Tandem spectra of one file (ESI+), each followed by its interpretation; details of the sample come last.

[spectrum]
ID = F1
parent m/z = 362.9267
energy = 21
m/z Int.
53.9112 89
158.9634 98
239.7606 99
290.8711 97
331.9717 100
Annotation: Reads as inorganic or metal-containing ion. Estimated probability 0.65. Eluted at 34 s.

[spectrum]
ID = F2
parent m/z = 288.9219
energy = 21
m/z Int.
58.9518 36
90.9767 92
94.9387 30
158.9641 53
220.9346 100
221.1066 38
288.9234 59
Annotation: Reads as inorganic or metal-containing ion. Estimated probability 0.80. Eluted at 35 s.

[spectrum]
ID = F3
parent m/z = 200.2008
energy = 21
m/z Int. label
57.0461 3
84.8945 2
104.9175 3
122.8415 3
140.1433 25 C9H18N+ (loss of C3H8O)
145.1113 2
151.0934 3
200.2007 100 C12H26NO+ precursor
Annotation: C12H26NO+; most likely C12H25NO as [M+H]+. No structure assigned. Estimated probability 0.74. Eluted at 32 s.

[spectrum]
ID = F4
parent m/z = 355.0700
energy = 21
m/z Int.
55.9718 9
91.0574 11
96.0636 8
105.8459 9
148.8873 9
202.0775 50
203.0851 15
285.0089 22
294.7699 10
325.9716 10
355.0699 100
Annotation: Reads as siloxane background ion. A better scan would help confirm this. Estimated probability 0.93. Eluted at 33 s.

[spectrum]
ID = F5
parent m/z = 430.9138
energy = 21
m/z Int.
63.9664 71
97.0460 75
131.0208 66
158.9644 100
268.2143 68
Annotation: Reads as inorganic or metal-containing ion. A better scan would help confirm this. Estimated probability 0.78. The spectrum may be mixed. Eluted at 35 s.

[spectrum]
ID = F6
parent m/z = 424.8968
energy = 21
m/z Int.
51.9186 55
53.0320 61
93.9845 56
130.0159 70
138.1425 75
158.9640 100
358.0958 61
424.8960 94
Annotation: Reads as inorganic or metal-containing ion. A better scan would help confirm this. Estimated probability 0.78. Eluted at 35 s.

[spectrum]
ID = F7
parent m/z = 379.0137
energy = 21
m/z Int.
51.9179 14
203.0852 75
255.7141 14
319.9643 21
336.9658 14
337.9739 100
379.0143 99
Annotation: Reads as inorganic or metal-containing ion. Estimated probability 0.80. Eluted at 36 s.

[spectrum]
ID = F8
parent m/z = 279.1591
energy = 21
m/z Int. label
57.0699 13 C4H9+
149.0231 100 C8H5O3+ (loss of C8H18O)
153.8492 7
167.0338 34 C8H7O4+ (loss of C8H16)
279.1594 10 C16H23O4+ precursor
Annotation: [M+H]+ of C16H22O4; best candidate, uncertain: MEHP, CCCCC(CC)COC(=O)c1ccccc1C(=O)O. Class: Benzene and substituted derivatives. Estimated probability 0.67. Eluted at 32 s.
Ranked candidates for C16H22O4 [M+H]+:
- MEHP, CCCCC(CC)COC(=O)c1ccccc1C(=O)O (67%)
- Octyl hydrogen phthalate, CCCCCCCCOC(=O)c1ccccc1C(=O)O (4%)
- none of these (29%)

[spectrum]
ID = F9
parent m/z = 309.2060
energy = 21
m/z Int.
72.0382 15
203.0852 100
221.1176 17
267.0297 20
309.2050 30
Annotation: Ion formula probably C18H29O4+. Much of the strong signal is not assigned to this ion. Eluted at 36 s.

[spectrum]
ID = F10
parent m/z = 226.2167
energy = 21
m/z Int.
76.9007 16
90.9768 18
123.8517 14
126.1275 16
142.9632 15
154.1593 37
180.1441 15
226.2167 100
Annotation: Ion formula probably C14H28NO+. This spectrum alone may not be enough to confirm it. Eluted at 34 s.

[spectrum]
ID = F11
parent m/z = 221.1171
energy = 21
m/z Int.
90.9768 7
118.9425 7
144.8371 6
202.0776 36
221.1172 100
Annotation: Ion formula probably C13H17O3+. May be an in-source fragment. Eluted at 33 s.

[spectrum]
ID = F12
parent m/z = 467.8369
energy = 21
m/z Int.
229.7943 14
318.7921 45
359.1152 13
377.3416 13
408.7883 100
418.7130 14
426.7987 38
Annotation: Reads as inorganic or metal-containing ion. Estimated probability 0.80. Eluted at 36 s.

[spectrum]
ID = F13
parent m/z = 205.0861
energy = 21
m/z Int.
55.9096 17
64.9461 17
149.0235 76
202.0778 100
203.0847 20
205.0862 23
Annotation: Ion formula probably C12H13O3+. A better scan would help confirm this. Eluted at 33 s.

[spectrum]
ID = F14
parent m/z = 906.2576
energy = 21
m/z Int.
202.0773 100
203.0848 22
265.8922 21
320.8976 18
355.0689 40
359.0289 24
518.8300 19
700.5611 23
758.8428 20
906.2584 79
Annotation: Reads as siloxane background ion. A better scan would help confirm this. Estimated probability 0.93. Eluted at 32 s.

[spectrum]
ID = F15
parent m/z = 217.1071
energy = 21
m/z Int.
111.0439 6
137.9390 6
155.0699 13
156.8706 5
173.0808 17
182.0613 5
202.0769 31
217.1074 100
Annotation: Ion formula probably C10H17O5+. This spectrum alone may not be enough to confirm it. Eluted at 33 s.

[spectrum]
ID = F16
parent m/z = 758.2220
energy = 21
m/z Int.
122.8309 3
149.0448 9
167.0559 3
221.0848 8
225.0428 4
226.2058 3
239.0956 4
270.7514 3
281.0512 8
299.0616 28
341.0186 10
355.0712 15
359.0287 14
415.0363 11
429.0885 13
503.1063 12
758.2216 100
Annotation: No confident formula. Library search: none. Eluted at 36 s.

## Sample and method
Organism: Homo sapiens; human cytomegalovirus
Mass spectrometer: Thermo Orbitrap Exploris 240
Strain: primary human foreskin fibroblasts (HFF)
Time: 72 hours post infection
Material: cultured primary fibroblast cells
Method: positive mode, reversed phase C18
Treatment: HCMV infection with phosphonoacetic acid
Dose: 100 ug/mL
Dataset: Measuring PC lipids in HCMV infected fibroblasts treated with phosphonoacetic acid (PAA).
